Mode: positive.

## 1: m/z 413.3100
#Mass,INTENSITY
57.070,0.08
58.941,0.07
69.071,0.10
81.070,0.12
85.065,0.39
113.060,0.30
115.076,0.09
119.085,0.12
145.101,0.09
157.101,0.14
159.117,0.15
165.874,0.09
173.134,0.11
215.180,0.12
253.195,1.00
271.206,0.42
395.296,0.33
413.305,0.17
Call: By mass alone: 159.117 C12H15+, 157.101 C12H13+, 145.101 C11H13+, 119.085 C9H11+, 115.076 C6H11O2+, 113.060 C6H9O2+, 85.065 C5H9O+, 81.070 C6H9+, 69.071 C5H9+, 57.070 C4H9+. No formula scored well. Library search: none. Observed at 331 s.

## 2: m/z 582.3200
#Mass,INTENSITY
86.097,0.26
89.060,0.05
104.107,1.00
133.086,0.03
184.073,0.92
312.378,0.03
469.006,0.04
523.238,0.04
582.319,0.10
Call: Best ion formula, uncertain: C30H49NO8P+. Observed at 318 s.
Annotated peaks: m/z 86.097 C5H12N+ | m/z 104.107 C5H14NO+ | m/z 184.073 C5H15NO4P+ | m/z 582.319 C30H49NO8P+ precursor

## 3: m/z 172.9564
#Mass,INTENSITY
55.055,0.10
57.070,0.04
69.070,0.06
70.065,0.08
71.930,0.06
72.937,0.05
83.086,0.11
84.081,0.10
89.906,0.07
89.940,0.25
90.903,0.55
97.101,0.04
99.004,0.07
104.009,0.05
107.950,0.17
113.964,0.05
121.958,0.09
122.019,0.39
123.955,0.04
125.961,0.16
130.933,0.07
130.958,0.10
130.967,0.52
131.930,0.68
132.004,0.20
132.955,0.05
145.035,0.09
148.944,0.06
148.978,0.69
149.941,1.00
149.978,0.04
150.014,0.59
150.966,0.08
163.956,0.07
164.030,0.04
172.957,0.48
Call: Reads as inorganic or metal-containing ion. Observed at 372 s.

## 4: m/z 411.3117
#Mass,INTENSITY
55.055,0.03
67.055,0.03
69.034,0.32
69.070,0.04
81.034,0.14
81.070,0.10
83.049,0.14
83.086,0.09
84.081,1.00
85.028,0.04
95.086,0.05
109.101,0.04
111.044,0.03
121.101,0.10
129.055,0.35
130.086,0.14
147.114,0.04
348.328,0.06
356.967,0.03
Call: By mass alone: 130.086 C6H12NO2+, 129.055 C6H9O3+, 121.101 C9H13+, 95.086 C7H11+, 84.081 C5H10N+, 83.086 C6H11+, 83.049 C5H7O+, 81.070 C6H9+, 81.034 C5H5O+, 69.034 C4H5O+. Often a marker: 84.081 (lysine or pipecolate immonium); isomers are possible. No formula scored well. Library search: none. Observed at 380 s.

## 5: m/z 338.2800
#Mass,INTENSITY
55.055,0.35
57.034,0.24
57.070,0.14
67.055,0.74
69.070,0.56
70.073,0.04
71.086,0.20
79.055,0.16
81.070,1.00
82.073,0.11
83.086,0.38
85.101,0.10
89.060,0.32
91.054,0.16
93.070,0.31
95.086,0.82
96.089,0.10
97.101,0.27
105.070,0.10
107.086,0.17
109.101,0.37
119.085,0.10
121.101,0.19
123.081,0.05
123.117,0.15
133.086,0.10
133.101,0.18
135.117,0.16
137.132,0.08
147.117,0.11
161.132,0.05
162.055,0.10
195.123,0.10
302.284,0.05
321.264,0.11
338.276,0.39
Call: By mass alone: 147.117 C11H15+, 137.132 C10H17+, 135.117 C10H15+, 133.101 C10H13+, 133.086 C6H13O3+, 123.117 C9H15+, 121.101 C9H13+, 119.085 C9H11+, 109.101 C8H13+, 107.086 C8H11+, 105.070 C8H9+, 97.101 C7H13+, 95.086 C7H11+, 93.070 C7H9+, 91.054 C7H7+, 89.060 C4H9O2+, 85.101 C6H13+, 83.086 C6H11+, 81.070 C6H9+, 79.055 C6H7+, 71.086 C5H11+, 69.070 C5H9+, 67.055 C5H7+, 57.070 C4H9+, 57.034 C3H5O+, 55.055 C4H7+. Often a marker: 91.054 (benzyl or tropylium), 89.060 (polyethylene glycol unit); isomers are possible. No formula scored well. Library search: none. Observed at 355 s.

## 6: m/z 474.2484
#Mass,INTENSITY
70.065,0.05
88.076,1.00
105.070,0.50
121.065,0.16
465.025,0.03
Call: Ranked ion formulas (unconfirmed): C26H36NO7+ 0.62. Under C26H36NO7+: assigned ions: 121.065 C8H9O+, 105.070 C8H9+. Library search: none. Observed at 306 s.

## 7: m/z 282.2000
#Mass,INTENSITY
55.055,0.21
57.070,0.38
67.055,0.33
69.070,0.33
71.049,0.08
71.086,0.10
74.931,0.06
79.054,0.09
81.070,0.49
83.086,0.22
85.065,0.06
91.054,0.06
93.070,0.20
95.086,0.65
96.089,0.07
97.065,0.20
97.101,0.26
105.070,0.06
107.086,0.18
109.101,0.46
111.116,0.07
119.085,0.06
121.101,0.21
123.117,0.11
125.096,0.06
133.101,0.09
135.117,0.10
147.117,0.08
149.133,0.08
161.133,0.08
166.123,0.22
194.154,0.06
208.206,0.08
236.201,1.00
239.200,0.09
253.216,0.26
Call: By mass alone: 161.133 C12H17+, 149.133 C11H17+, 147.117 C11H15+, 135.117 C10H15+, 133.101 C10H13+, 123.117 C9H15+, 121.101 C9H13+, 119.085 C9H11+, 111.116 C8H15+, 109.101 C8H13+, 107.086 C8H11+, 105.070 C8H9+, 97.101 C7H13+, 95.086 C7H11+, 93.070 C7H9+, 91.054 C7H7+, 83.086 C6H11+, 81.070 C6H9+, 79.054 C6H7+, 71.086 C5H11+, 71.049 C4H7O+, 69.070 C5H9+, 67.055 C5H7+, 57.070 C4H9+, 55.055 C4H7+. No formula scored well. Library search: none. Observed at 323 s.

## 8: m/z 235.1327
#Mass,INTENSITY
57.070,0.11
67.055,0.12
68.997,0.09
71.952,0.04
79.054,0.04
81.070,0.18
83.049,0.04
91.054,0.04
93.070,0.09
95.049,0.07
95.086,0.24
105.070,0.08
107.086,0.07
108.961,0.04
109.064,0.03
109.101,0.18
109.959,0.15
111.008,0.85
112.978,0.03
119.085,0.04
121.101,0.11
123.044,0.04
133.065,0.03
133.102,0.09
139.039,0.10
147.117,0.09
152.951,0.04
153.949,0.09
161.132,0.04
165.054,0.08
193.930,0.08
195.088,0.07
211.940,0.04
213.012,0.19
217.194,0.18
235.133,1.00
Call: Likely formula C14H18O3 ([M+H]+, ion C14H19O3+). Observed at 343 s.
Candidates, with the chance of each: CCCCCC=CC=Cc1cc(O)cc(=O)o1 as [M+H]+ (in silico) 0.18 | 4-hydroxy-6-(2-oxononyl)pyran-2-one, CCCCCCCC(=O)Cc1cc(O)cc(=O)o1 as [M+H-H2O]+ 0.05 | 6-(1,3-dicyclopropylpropan-2-yl)-4-hydroxypyran-2-one, O=c1cc(O)cc(C(CC2CC2)CC2CC2)o1 as [M+H]+ 0.05 | CC(c1cc(O)cc(=O)o1)C1(CC2CC2)CC1 as [M+H]+ 0.04 | not listed 0.68
Annotated peaks: m/z 57.070 C4H9+ (C10H10O3 lost) | m/z 67.055 C5H7+ (C9H12O3 lost) | m/z 68.997 C3HO2+ (C11H18O lost) | m/z 79.054 C6H7+ (C8H12O3 lost) | m/z 81.070 C6H9+ (C8H10O3 lost) | m/z 83.049 C5H7O+ (C9H12O2 lost) | m/z 91.054 C7H7+ (C7H12O3 lost) | m/z 93.070 C7H9+ (C7H10O3 lost) | m/z 95.049 C6H7O+ (C8H12O2 lost) | m/z 95.086 C7H11+ (C7H8O3 lost) | m/z 105.070 C8H9+ (C6H10O3 lost) | m/z 107.086 C8H11+ (C6H8O3 lost) | m/z 109.101 C8H13+ (C6H6O3 lost) | m/z 111.008 C5H3O3+ (C9H16 lost) | m/z 119.085 C9H11+ (C5H8O3 lost) | m/z 121.101 C9H13+ (C5H6O3 lost) | m/z 123.044 C7H7O2+ (C7H12O lost) | m/z 133.102 C10H13+ (C4H6O3 lost) | m/z 139.039 C7H7O3+ (C7H12 lost) | m/z 147.117 C11H15+ (C3H4O3 lost) | m/z 161.132 C12H17+ (C2H2O3 lost) | m/z 165.054 C9H9O3+ (C5H10 lost) | m/z 235.133 C14H19O3+ precursor

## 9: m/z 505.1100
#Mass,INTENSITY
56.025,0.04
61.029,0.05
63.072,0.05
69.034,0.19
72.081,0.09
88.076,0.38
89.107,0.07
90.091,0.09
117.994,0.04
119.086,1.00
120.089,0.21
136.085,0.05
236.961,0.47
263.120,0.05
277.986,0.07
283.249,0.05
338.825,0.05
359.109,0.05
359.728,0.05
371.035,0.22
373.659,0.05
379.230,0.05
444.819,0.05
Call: By mass alone: 119.086 C9H11+, 90.091 C4H12NO+, 89.107 C4H13N2+, 88.076 C4H10NO+, 72.081 C4H10N+, 69.034 C4H5O+. No formula scored well. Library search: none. Observed at 335 s.

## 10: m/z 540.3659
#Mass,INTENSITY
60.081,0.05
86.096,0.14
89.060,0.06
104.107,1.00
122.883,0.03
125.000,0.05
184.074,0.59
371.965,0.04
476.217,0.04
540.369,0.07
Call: Likely formula C26H54NO8P ([M+H]+, ion C26H55NO8P+). Observed at 383 s.
Annotated peaks: m/z 60.081 C3H10N+ | m/z 86.096 C5H12N+ | m/z 89.060 C4H9O2+ | m/z 104.107 C5H14NO+ | m/z 125.000 C2H6O4P+ | m/z 184.074 C5H15NO4P+ | m/z 540.369 C26H55NO8P+ precursor

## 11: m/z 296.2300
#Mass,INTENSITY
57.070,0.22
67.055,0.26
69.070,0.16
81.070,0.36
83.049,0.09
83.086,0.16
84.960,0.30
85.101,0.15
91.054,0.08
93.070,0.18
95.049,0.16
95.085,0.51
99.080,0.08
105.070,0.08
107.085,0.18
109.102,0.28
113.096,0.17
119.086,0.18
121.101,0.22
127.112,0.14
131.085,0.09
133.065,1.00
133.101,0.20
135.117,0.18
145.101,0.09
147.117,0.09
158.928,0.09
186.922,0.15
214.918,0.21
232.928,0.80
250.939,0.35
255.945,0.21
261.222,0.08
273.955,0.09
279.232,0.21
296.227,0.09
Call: Best ion formula, uncertain: C18H31O3+. The selected precursor is its M+1 isotope peak. Observed at 317 s.

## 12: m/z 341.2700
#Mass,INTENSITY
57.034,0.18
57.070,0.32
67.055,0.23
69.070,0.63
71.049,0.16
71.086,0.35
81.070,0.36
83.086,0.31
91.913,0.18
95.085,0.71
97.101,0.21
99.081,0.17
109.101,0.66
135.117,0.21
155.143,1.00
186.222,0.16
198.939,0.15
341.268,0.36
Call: Ranked ion formulas (unconfirmed): C20H37O4+ 0.52. The first would be C20H36O4 as [M+H]+. Under C20H37O4+: assigned ions: 155.143 C10H19O+, 135.117 C10H15+, 109.101 C8H13+, 99.081 C6H11O+, 97.101 C7H13+, 95.085 C7H11+, 83.086 C6H11+, 81.070 C6H9+, 71.086 C5H11+, 71.049 C4H7O+, 69.070 C5H9+, 67.055 C5H7+, 57.070 C4H9+, 57.034 C3H5O+. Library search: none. Observed at 374 s.

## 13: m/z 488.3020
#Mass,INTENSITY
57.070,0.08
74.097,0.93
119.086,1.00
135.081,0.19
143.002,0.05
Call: By mass alone: 135.081 C9H11O+, 119.086 C9H11+, 74.097 C4H12N+, 57.070 C4H9+. No formula scored well. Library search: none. Observed at 335 s.

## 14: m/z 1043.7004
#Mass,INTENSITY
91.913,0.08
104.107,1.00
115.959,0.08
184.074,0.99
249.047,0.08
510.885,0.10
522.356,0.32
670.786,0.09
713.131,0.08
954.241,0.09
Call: Likely the lipid LPC 18:1 (C26H52NO7P, [2M+H]+). This ion alone may not settle the call. Observed at 387 s.
Annotated peaks: m/z 104.107 C5H14NO+ | m/z 184.074 C5H15NO4P+

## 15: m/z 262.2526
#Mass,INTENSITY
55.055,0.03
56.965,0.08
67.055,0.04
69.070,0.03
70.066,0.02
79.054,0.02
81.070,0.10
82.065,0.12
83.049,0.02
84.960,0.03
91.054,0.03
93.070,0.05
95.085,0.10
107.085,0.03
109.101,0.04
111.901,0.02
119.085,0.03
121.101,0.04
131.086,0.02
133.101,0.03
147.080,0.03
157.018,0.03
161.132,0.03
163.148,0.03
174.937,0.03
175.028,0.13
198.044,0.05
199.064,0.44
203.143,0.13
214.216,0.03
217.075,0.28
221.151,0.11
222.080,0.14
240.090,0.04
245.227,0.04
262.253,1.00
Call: Ion formula C18H32N+; adduct and structure open. This ion alone may not settle the call. Observed at 314 s.

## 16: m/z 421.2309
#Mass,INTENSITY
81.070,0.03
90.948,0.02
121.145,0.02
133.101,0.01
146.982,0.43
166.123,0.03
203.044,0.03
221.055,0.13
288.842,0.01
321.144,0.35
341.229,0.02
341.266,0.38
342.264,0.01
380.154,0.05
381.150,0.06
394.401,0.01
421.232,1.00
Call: Likely Tri(butoxyethyl)phosphate, CCCCOCCOP(=O)(OCCOCCCC)OCCOCCCC (C18H39O7P, [M+Na]+). Observed at 394 s.
Candidates for C18H39O7P [M+Na]+, with the chance of each: Tri(butoxyethyl)phosphate, CCCCOCCOP(=O)(OCCOCCCC)OCCOCCCC 0.86 | not listed 0.14
Annotated peaks: m/z 81.070 C6H9+ | m/z 146.982 C2H5NaO4P+ | m/z 203.044 C6H13NaO4P+ | m/z 221.055 C6H15NaO5P+ | m/z 321.144 C12H27NaO6P+ (C6H12O lost) | m/z 341.266 C18H38NaO4+ (HPO3 lost) | m/z 421.232 C18H39NaO7P+ precursor

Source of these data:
Source: Mus musculus
Mass spectrometer: Q Exactive
Preparation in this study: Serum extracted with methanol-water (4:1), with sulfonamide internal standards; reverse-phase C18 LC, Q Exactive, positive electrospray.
Strain: C57BL/6N
Treatment: sleep deprivation
Method: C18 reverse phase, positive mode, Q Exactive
Extract: methanol-water (4:1)
Material: serum
Data set: ONR Primary - plasma
Accession: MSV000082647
